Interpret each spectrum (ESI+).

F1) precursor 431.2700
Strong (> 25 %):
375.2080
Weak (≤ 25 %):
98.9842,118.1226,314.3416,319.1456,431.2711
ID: Losses from the precursor: C4H8 to 375.2080. Small ions: 118.1226 C6H16NO+. No confident formula. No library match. tR 42.4 min.

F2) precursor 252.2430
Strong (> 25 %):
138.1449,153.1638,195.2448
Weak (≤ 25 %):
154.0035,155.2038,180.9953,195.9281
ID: Ion formula C15H30N3+; adduct and structure open. A better scan would help confirm this. Some main peaks are unassigned, so the spectrum may be mixed. tR 42.4 min.

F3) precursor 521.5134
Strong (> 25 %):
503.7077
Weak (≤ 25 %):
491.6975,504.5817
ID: Reads as inorganic or metal-containing ion. Estimated probability 0.65. tR 42.4 min.

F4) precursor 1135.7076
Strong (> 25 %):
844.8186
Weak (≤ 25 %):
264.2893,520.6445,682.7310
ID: Tentative composition C57H103N2O20+. A better scan would help confirm this. Some main peaks are unassigned, so the spectrum may be mixed. tR 42.5 min.

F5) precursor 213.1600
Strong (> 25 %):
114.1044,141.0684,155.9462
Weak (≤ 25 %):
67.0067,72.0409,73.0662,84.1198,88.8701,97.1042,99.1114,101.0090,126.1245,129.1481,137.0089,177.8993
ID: Ion formula C11H21N2O2+; adduct and structure open. A better scan would help confirm this. Some main peaks are unassigned, so the spectrum may be mixed. tR 42.5 min.

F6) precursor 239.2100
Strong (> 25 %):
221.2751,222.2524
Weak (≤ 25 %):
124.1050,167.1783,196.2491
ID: Ion formula C14H27N2O+; adduct and structure open. A better scan would help confirm this. Some main peaks are unassigned, so the spectrum may be mixed. tR 42.6 min.

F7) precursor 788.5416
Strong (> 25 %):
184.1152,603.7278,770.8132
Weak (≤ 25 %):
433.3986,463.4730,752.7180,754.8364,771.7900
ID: Tentative composition C42H79NO10P+. A better scan would help confirm this. Some main peaks are unassigned, so the spectrum may be mixed. tR 42.6 min.

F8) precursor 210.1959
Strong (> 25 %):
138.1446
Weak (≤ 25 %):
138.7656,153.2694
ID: Ion formula C12H24N3+; adduct and structure open. A better scan would help confirm this. Some main peaks are unassigned, so the spectrum may be mixed. tR 42.9 min.

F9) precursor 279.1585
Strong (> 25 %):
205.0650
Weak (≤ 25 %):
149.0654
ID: Tentative composition C16H23O4+. Some main peaks are unassigned, so the spectrum may be mixed. tR 42.9 min.

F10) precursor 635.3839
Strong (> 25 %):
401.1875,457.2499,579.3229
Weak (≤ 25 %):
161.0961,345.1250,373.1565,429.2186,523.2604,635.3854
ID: Losses from the precursor: C4H8 to 579.3229. Candidate ion formulas, none certain: C39H56O5P+ (100% of fragment height). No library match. tR 42.9 min.

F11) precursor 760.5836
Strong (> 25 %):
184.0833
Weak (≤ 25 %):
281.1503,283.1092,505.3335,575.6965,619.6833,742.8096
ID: Ion formula C42H83NO8P+; adduct and structure open. A better scan would help confirm this. tR 43.0 min.

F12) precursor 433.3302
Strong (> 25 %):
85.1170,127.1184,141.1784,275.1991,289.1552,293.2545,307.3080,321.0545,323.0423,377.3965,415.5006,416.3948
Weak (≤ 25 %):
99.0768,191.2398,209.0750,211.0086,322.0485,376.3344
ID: Tentative composition C27H45O4+. A better scan would help confirm this. Some main peaks are unassigned, so the spectrum may be mixed. tR 43.0 min.

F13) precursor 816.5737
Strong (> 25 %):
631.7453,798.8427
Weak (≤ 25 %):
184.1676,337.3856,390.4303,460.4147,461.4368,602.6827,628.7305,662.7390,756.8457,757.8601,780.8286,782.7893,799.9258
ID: Tentative composition C44H83NO10P+. A better scan would help confirm this. Some main peaks are unassigned, so the spectrum may be mixed. tR 43.0 min.

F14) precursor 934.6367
Strong (> 25 %):
693.4537 [C39H65O10+],749.6207 [C53H81O2+],805.4952
Weak (≤ 25 %):
527.5143,637.4403,731.6542 [C50H85NO2+•],748.9594,750.2595,787.7311,843.8176,861.7395,899.8887
ID: Tentative composition C56H88NO10+. A better scan would help confirm this. Estimated probability 0.80. tR 43.1 min.

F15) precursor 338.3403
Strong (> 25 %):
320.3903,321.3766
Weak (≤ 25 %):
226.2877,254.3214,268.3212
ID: Tentative composition C22H44NO+. A better scan would help confirm this. Some main peaks are unassigned, so the spectrum may be mixed. tR 43.1 min.

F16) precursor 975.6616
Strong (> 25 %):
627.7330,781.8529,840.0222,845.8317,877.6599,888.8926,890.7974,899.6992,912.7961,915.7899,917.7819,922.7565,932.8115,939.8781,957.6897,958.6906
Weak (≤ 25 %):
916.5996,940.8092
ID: Tentative composition C58H91N2O10+. Another ion of the same compound would help confirm this. Some main peaks are unassigned, so the spectrum may be mixed. tR 43.2 min.

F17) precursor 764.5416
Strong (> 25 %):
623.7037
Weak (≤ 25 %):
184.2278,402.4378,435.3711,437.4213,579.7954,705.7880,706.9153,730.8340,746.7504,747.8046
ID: Tentative composition C40H79NO10P+. A better scan would help confirm this. Some main peaks are unassigned, so the spectrum may be mixed. tR 43.2 min.

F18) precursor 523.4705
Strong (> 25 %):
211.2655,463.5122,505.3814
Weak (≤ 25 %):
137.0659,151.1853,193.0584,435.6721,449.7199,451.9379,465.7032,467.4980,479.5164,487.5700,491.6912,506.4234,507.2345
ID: Ion formula C33H63O4+; adduct and structure open. A better scan would help confirm this. tR 43.2 min.

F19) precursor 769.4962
Strong (> 25 %):
431.3378 [C24H47O6+],459.3820
Weak (≤ 25 %):
311.3522,751.7126
ID: Tentative composition C40H75NaO10P+. Another ion of the same compound would help confirm this. Estimated probability 0.85. tR 43.2 min.

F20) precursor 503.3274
Strong (> 25 %):
363.1717 [C20H28O4P+],391.2032 [C22H32O4P+],447.2653 [C26H40O4P+ (C4H8 lost)]
Weak (≤ 25 %):
307.1091 [C16H20O4P+],335.1404 [C18H24O4P+],364.3259
ID: Tentatively bis(2,4-ditert-butylphenyl) ethyl phosphate, CCOP(=O)(Oc1ccc(C(C)(C)C)cc1C(C)(C)C)Oc1ccc(C(C)(C)C)cc1C(C)(C)C (C30H47O4P, [M+H]+). Likely class: Organic phosphoric acids and derivatives. Estimated probability 0.65. tR 43.3 min.
Ranked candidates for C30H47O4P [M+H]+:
- bis(2,4-ditert-butylphenyl) ethyl phosphate, CCOP(=O)(Oc1ccc(C(C)(C)C)cc1C(C)(C)C)Oc1ccc(C(C)(C)C)cc1C(C)(C)C 65%
- other 35%

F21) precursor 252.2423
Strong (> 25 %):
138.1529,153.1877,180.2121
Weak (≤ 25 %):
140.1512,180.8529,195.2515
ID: Ion formula C15H30N3+; adduct and structure open. A better scan would help confirm this. Some main peaks are unassigned, so the spectrum may be mixed. tR 43.4 min.

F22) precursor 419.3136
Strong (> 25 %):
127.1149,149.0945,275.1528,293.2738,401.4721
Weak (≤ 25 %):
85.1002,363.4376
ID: Ion formula C26H43O4+; adduct and structure open. A better scan would help confirm this. Some main peaks are unassigned, so the spectrum may be mixed. tR 43.4 min.

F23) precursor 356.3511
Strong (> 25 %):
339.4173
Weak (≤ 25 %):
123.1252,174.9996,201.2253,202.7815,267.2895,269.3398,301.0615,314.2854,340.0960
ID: Tentative composition C22H46NO2+. Some main peaks are unassigned, so the spectrum may be mixed. tR 43.5 min.

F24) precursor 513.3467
Strong (> 25 %):
457.2866 [C28H42O3P+ (C4H8 lost)]
Weak (≤ 25 %):
401.2239 [C24H34O3P+],513.3489 [precursor]
ID: Tentative composition C32H50O3P+. Estimated probability 0.72. tR 43.6 min.
Ranked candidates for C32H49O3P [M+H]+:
- CC(C)COp1oc2c(C(C)(C)C)cc(C(C)(C)C)cc2c2cc(C(C)(C)C)cc(C(C)(C)C)c2o1 12%
- CCCCOp1oc2c(C(C)(C)C)cc(C(C)(C)C)cc2c2cc(C(C)(C)C)cc(C(C)(C)C)c2o1 (in silico) 8%
- CC(C)COp1oc2c(CC(C)C)cc(CC(C)C)cc2c2cc(CC(C)C)cc(CC(C)C)c2o1 4%
- other 76%

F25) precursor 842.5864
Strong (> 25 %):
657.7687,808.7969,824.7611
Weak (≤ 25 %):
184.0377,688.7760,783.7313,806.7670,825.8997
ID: Tentative composition C46H85NO10P+. A better scan would help confirm this. Some main peaks are unassigned, so the spectrum may be mixed. tR 43.6 min.

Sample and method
Sample origin: Homo sapiens
Instrument: LTQ Orbitrap Velos
Sample metadata: method: lipidomics LC-MS/MS positive mode, HSS T3 column, LTQ Orbitrap Velos; treatment: icMERS-CoV infection; time: 12 h; material: primary human airway epithelial cells
Data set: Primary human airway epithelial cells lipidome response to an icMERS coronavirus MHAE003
